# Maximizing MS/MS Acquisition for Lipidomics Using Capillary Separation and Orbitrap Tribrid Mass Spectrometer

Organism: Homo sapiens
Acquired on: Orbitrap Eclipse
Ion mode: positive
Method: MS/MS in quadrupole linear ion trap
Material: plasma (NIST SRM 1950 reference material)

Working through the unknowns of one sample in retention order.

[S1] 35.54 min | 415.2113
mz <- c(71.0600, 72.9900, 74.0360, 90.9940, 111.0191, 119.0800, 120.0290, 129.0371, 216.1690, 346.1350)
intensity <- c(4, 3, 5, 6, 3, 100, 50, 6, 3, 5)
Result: Tentative composition C24H31O6+. This ion alone may not settle the call. Some main peaks are unassigned, so the spectrum may be mixed.

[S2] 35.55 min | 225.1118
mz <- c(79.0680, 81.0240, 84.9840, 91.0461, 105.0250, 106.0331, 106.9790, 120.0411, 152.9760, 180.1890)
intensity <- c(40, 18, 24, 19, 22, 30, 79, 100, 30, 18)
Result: The ion is C12H17O4+. This scan alone may not settle the call. Some main peaks are unassigned, so the spectrum may be mixed.

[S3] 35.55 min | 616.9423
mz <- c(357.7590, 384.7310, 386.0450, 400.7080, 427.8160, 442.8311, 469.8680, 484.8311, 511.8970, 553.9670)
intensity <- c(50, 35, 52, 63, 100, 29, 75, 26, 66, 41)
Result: Likely inorganic or metal-containing ion. (p = 0.65)

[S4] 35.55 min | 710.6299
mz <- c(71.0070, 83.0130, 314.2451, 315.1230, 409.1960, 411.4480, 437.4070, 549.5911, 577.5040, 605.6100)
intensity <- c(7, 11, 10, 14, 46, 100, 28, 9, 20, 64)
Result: Tentative composition C43H84NO6+. This scan alone may not settle the call.

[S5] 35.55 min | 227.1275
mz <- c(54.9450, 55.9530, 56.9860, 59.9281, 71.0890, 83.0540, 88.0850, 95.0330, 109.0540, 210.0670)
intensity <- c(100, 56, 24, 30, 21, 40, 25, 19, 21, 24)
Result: Tentative composition C12H19O4+. This scan alone may not settle the call. Some main peaks are unassigned, so the spectrum may be mixed.

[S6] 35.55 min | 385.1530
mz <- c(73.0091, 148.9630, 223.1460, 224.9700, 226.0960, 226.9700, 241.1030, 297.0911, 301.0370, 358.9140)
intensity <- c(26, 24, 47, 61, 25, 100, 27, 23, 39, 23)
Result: No confident match or formula.

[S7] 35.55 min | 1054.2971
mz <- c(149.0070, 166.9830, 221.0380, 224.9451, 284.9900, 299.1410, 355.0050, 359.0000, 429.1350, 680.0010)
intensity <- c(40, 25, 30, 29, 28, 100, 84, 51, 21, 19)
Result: Likely siloxane background ion. This scan alone may not settle the call. (p = 0.93)

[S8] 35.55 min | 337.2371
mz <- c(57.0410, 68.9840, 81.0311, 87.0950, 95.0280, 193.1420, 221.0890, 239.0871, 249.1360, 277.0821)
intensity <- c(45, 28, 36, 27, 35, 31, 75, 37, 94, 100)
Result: Tentative composition C20H33O4+. Some main peaks are unassigned, so the spectrum may be mixed.
